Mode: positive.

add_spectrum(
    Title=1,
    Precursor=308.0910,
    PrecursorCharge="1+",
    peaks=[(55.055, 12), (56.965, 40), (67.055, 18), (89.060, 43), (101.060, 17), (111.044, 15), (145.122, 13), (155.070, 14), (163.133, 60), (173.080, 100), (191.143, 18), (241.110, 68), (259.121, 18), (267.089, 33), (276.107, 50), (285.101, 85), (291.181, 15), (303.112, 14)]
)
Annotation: Fragments with one fitting formula: 89.060 C4H9O2+, 67.055 C5H7+, 55.055 C4H7+. Observed at 5.0 min.

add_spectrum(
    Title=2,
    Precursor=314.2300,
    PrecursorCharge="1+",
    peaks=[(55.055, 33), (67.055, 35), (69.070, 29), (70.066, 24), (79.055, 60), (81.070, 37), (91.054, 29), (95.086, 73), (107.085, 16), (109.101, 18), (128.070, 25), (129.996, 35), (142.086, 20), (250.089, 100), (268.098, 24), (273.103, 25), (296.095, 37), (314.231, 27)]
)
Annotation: Ion formula probably C17H32NO4+. Estimated probability 0.73. Observed at 5.0 min.
Peak formulas, by exact mass: m/z 314.231 C17H32NO4+ (precursor); m/z 142.086 C7H12NO2+; m/z 128.070 C6H10NO2+; m/z 109.101 C8H13+; m/z 107.085 C8H11+; m/z 95.086 C7H11+; m/z 91.054 C7H7+; m/z 81.070 C6H9+; m/z 79.055 C6H7+; m/z 70.066 C4H8N+; m/z 69.070 C5H9+; m/z 67.055 C5H7+; m/z 55.055 C4H7+

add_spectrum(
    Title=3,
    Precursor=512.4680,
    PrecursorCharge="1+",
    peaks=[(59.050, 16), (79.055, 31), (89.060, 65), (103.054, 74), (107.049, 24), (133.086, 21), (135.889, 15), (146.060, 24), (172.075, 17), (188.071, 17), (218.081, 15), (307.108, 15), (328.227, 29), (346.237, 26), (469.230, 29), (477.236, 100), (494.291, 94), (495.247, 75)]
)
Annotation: Fragments with one fitting formula: 89.060 C4H9O2+, 79.055 C6H7+, 59.050 C3H7O+. Observed at 5.0 min.

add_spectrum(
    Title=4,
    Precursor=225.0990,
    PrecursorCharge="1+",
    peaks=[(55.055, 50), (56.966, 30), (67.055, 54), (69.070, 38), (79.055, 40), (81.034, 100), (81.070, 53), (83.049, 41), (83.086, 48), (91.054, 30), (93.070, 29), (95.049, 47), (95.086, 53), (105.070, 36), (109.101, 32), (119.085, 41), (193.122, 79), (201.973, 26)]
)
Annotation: Fragments with one fitting formula: 109.101 C8H13+, 105.070 C8H9+, 95.086 C7H11+, 93.070 C7H9+, 91.054 C7H7+, 83.086 C6H11+, 81.070 C6H9+, 79.055 C6H7+, 69.070 C5H9+, 67.055 C5H7+, 55.055 C4H7+. Observed at 5.0 min.

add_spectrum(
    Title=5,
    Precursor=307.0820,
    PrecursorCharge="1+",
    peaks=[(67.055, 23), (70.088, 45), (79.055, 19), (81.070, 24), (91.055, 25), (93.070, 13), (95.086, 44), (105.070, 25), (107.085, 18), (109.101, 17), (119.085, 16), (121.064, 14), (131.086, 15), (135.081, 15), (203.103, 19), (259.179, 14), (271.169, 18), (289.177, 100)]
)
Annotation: Ion formula probably C16H11N4O3+. This spectrum alone may not be enough to confirm it. Observed at 5.0 min.

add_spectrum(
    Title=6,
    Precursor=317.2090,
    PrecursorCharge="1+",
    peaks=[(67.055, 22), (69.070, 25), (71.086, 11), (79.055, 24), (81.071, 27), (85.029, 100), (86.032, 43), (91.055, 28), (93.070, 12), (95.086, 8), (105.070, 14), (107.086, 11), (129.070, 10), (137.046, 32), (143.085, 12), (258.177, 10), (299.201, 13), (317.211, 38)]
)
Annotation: C20H29O3+; most likely C20H28O3 as [M+H]+. No structure assigned. Estimated probability 0.76. Observed at 5.0 min.
Peak formulas, by exact mass: m/z 317.211 C20H29O3+ (precursor); m/z 299.201 C20H27O2+ loss of H2O; m/z 143.085 C11H11+; m/z 129.070 C10H9+; m/z 107.086 C8H11+; m/z 105.070 C8H9+; m/z 95.086 C7H11+; m/z 93.070 C7H9+; m/z 91.055 C7H7+; m/z 85.029 C4H5O2+; m/z 81.071 C6H9+; m/z 79.055 C6H7+; m/z 71.086 C5H11+; m/z 69.070 C5H9+; m/z 67.055 C5H7+

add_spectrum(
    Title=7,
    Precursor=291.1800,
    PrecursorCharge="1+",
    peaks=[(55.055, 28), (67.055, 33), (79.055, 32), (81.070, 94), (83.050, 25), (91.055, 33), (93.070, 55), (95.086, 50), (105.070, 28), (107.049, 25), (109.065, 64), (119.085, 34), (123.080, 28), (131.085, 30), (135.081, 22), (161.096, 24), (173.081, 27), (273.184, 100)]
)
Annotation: Ion formula probably C14H27O6+. Estimated probability 0.58. Observed at 5.0 min.
Peak formulas, by exact mass: m/z 173.081 C8H13O4+; m/z 161.096 C11H13O+; m/z 135.081 C9H11O+; m/z 131.085 C10H11+; m/z 123.080 C8H11O+; m/z 119.085 C9H11+; m/z 109.065 C7H9O+; m/z 107.049 C7H7O+; m/z 105.070 C8H9+; m/z 95.086 C7H11+; m/z 93.070 C7H9+; m/z 91.055 C7H7+; m/z 83.050 C5H7O+; m/z 81.070 C6H9+; m/z 79.055 C6H7+; m/z 67.055 C5H7+; m/z 55.055 C4H7+

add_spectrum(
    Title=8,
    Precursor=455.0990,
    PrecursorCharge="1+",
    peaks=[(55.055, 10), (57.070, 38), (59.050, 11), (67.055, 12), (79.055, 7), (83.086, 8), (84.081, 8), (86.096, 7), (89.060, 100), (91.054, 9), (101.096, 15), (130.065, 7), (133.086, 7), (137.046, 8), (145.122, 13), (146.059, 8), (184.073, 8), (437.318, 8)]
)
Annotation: Fragments with one fitting formula: 89.060 C4H9O2+, 86.096 C5H12N+, 84.081 C5H10N+, 83.086 C6H11+, 79.055 C6H7+, 67.055 C5H7+, 59.050 C3H7O+, 57.070 C4H9+, 55.055 C4H7+. Observed at 5.0 min.

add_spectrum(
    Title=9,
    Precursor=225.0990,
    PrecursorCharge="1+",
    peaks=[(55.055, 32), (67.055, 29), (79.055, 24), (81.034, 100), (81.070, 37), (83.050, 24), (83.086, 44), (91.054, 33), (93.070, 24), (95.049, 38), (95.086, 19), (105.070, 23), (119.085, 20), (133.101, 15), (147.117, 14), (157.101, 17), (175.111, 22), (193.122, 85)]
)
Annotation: Fragments with one fitting formula: 105.070 C8H9+, 95.086 C7H11+, 93.070 C7H9+, 91.054 C7H7+, 83.086 C6H11+, 81.070 C6H9+, 79.055 C6H7+, 67.055 C5H7+, 55.055 C4H7+. Observed at 5.0 min.

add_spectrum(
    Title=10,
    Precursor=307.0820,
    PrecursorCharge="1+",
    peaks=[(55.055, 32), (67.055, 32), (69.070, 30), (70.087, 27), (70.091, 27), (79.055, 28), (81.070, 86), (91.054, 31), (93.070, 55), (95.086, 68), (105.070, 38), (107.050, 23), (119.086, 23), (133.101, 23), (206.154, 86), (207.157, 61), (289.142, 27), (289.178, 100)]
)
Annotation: Ion formula probably C16H11N4O3+. This spectrum alone may not be enough to confirm it. Observed at 5.0 min.

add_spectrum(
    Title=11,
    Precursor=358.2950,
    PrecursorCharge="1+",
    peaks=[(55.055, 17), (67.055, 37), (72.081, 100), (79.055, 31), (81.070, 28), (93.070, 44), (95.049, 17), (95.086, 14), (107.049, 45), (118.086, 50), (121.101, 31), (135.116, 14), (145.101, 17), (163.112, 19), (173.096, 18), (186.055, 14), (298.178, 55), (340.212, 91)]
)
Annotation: Ion formula probably C20H40NO4+. This scan alone may not settle the call. Estimated probability 0.78. Observed at 5.0 min.
Peak formulas, by exact mass: m/z 173.096 C12H13O+; m/z 163.112 C11H15O+; m/z 145.101 C11H13+; m/z 135.116 C10H15+; m/z 121.101 C9H13+; m/z 107.049 C7H7O+; m/z 95.086 C7H11+; m/z 95.049 C6H7O+; m/z 93.070 C7H9+; m/z 81.070 C6H9+; m/z 79.055 C6H7+; m/z 67.055 C5H7+; m/z 55.055 C4H7+

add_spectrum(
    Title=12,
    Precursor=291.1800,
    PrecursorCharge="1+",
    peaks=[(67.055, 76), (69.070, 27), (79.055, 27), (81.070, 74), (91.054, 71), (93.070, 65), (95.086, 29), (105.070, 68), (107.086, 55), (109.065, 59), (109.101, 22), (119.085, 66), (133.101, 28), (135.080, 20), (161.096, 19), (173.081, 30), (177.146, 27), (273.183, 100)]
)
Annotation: Fragments with one fitting formula: 107.086 C8H11+, 95.086 C7H11+, 93.070 C7H9+, 91.054 C7H7+, 81.070 C6H9+, 79.055 C6H7+, 69.070 C5H9+, 67.055 C5H7+. Observed at 5.0 min.

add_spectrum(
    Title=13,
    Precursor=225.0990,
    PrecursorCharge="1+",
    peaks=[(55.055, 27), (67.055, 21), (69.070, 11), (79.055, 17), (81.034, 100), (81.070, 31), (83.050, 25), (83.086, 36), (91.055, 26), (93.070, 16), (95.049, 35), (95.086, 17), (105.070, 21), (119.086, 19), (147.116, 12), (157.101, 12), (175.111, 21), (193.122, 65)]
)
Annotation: Fragments with one fitting formula: 105.070 C8H9+, 95.086 C7H11+, 93.070 C7H9+, 91.055 C7H7+, 83.086 C6H11+, 81.070 C6H9+, 79.055 C6H7+, 69.070 C5H9+, 67.055 C5H7+, 55.055 C4H7+. Observed at 5.0 min.

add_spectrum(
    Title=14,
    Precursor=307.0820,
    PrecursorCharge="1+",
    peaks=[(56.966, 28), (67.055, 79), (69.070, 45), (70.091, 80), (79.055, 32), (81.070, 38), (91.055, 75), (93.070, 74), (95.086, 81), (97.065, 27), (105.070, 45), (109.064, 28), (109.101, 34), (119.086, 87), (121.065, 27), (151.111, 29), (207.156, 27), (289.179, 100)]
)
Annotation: Ion formula probably C16H11N4O3+. This spectrum alone may not be enough to confirm it. Observed at 5.0 min.

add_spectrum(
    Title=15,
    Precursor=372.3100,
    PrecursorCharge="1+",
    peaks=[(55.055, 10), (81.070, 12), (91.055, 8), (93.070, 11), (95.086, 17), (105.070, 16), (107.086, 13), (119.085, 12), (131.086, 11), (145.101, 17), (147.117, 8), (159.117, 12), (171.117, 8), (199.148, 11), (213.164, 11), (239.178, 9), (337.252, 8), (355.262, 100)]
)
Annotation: The ion is C21H42NO4+. This scan alone may not settle the call. Estimated probability 0.97. Observed at 5.1 min.
Peak formulas, by exact mass: m/z 199.148 C15H19+; m/z 171.117 C13H15+; m/z 159.117 C12H15+; m/z 147.117 C11H15+; m/z 145.101 C11H13+; m/z 131.086 C10H11+; m/z 119.085 C9H11+; m/z 107.086 C8H11+; m/z 105.070 C8H9+; m/z 95.086 C7H11+; m/z 93.070 C7H9+; m/z 91.055 C7H7+; m/z 81.070 C6H9+; m/z 55.055 C4H7+
Candidates for C21H38O4 [M+NH4]+, with the chance of each: Rioprostil, CCCCC(C)(O)CC=CC1C(O)CC(=O)C1CCCCCCCO (0.11); none of these (0.89)

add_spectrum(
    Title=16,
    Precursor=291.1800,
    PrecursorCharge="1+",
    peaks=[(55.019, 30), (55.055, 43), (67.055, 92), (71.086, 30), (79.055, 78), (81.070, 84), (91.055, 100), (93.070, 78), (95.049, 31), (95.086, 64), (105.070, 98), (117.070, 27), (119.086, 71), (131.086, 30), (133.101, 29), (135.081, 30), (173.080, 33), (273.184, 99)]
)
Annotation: Fragments with one fitting formula: 105.070 C8H9+, 95.086 C7H11+, 93.070 C7H9+, 91.055 C7H7+, 81.070 C6H9+, 79.055 C6H7+, 71.086 C5H11+, 67.055 C5H7+, 55.055 C4H7+, 55.019 C3H3O+. Observed at 5.1 min.

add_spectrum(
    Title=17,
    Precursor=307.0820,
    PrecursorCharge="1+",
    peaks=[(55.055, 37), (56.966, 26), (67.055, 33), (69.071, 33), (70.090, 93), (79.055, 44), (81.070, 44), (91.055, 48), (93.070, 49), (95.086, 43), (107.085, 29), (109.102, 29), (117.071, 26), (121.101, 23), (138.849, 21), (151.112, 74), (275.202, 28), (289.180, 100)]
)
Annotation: Ion formula probably C16H11N4O3+. This spectrum alone may not be enough to confirm it. Observed at 5.1 min.

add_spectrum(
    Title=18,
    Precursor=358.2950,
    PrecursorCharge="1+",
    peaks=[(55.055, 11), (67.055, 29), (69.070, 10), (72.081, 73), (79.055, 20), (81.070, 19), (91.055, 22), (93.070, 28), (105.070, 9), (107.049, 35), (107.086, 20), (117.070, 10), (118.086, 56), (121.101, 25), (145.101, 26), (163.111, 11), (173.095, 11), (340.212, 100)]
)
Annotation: Ion formula probably C20H40NO4+. This scan alone may not settle the call. Estimated probability 0.77. Observed at 5.1 min.
Peak formulas, by exact mass: m/z 173.095 C12H13O+; m/z 163.111 C11H15O+; m/z 145.101 C11H13+; m/z 121.101 C9H13+; m/z 117.070 C9H9+; m/z 107.086 C8H11+; m/z 107.049 C7H7O+; m/z 105.070 C8H9+; m/z 93.070 C7H9+; m/z 91.055 C7H7+; m/z 81.070 C6H9+; m/z 79.055 C6H7+; m/z 69.070 C5H9+; m/z 67.055 C5H7+; m/z 55.055 C4H7+

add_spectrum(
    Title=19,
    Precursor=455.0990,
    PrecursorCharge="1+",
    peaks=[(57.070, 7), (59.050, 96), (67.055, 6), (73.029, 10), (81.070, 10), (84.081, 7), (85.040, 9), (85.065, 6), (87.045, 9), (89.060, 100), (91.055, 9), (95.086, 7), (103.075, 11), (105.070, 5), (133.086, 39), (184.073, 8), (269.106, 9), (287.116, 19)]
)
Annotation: Fragments with one fitting formula: 105.070 C8H9+, 95.086 C7H11+, 91.055 C7H7+, 89.060 C4H9O2+, 87.045 C4H7O2+, 85.040 C3H5N2O+, 84.081 C5H10N+, 81.070 C6H9+, 73.029 C3H5O2+, 67.055 C5H7+, 59.050 C3H7O+, 57.070 C4H9+. Observed at 5.1 min.

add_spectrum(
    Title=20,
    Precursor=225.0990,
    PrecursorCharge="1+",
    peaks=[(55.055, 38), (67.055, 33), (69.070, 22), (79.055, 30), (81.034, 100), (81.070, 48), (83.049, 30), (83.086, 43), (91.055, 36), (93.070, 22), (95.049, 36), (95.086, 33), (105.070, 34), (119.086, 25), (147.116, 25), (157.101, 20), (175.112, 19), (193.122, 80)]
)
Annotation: Fragments with one fitting formula: 119.086 C9H11+, 105.070 C8H9+, 95.086 C7H11+, 93.070 C7H9+, 91.055 C7H7+, 83.086 C6H11+, 81.070 C6H9+, 79.055 C6H7+, 69.070 C5H9+, 67.055 C5H7+, 55.055 C4H7+. Observed at 5.1 min.

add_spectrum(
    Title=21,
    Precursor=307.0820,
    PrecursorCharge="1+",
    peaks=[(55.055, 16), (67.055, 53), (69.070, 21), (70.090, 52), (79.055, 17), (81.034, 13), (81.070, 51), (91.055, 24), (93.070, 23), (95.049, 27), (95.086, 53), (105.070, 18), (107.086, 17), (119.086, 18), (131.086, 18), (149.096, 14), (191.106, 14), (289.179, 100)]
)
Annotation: Ion formula probably C16H11N4O3+. This spectrum alone may not be enough to confirm it. Observed at 5.1 min.

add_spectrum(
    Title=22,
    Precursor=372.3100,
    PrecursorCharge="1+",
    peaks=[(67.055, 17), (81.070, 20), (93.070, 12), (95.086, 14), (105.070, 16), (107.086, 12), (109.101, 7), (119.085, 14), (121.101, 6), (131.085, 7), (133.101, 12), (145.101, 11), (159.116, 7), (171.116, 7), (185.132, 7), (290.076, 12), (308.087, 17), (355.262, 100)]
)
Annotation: The ion is C21H42NO4+. This scan alone may not settle the call. Estimated probability 0.96. Observed at 5.1 min.
Peak formulas, by exact mass: m/z 185.132 C14H17+; m/z 171.116 C13H15+; m/z 159.116 C12H15+; m/z 145.101 C11H13+; m/z 133.101 C10H13+; m/z 131.085 C10H11+; m/z 121.101 C9H13+; m/z 119.085 C9H11+; m/z 109.101 C8H13+; m/z 107.086 C8H11+; m/z 105.070 C8H9+; m/z 95.086 C7H11+; m/z 93.070 C7H9+; m/z 81.070 C6H9+; m/z 67.055 C5H7+
Candidates for C21H38O4 [M+NH4]+, with the chance of each: Rioprostil, CCCCC(C)(O)CC=CC1C(O)CC(=O)C1CCCCCCCO (0.11); none of these (0.89)

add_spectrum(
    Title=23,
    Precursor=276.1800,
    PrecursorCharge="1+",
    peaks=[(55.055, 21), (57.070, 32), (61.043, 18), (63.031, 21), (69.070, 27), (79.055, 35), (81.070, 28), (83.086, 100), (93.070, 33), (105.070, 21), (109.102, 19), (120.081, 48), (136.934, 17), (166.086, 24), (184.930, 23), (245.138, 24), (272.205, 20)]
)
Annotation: The ion is C13H26NO5+. This scan alone may not settle the call. Estimated probability 0.98. Observed at 5.1 min.
Peak formulas, by exact mass: m/z 245.138 C12H21O5+ loss of CH5N; m/z 109.102 C8H13+; m/z 105.070 C8H9+; m/z 93.070 C7H9+; m/z 83.086 C6H11+; m/z 81.070 C6H9+; m/z 79.055 C6H7+; m/z 69.070 C5H9+; m/z 57.070 C4H9+; m/z 55.055 C4H7+

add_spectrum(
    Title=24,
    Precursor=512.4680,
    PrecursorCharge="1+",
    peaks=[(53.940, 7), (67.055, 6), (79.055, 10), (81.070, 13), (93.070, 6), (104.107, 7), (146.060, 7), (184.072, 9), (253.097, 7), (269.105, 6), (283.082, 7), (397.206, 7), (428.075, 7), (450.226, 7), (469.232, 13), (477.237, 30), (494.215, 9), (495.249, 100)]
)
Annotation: Fragments with one fitting formula: 104.107 C5H14NO+, 81.070 C6H9+, 79.055 C6H7+, 67.055 C5H7+. Observed at 5.1 min.

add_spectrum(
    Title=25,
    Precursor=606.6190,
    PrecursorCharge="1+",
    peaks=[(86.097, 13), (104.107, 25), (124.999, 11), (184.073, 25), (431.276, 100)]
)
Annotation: Fragments with one fitting formula: 104.107 C5H14NO+, 86.097 C5H12N+. Observed at 5.1 min.

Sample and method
Source: Papio
Mass spectrometer: Q Exactive
Preparation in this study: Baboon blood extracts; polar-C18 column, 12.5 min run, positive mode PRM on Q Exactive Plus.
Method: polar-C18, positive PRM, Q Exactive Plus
Material: blood
Study: Massive UTEP BB Pos PRM 04192019
Repository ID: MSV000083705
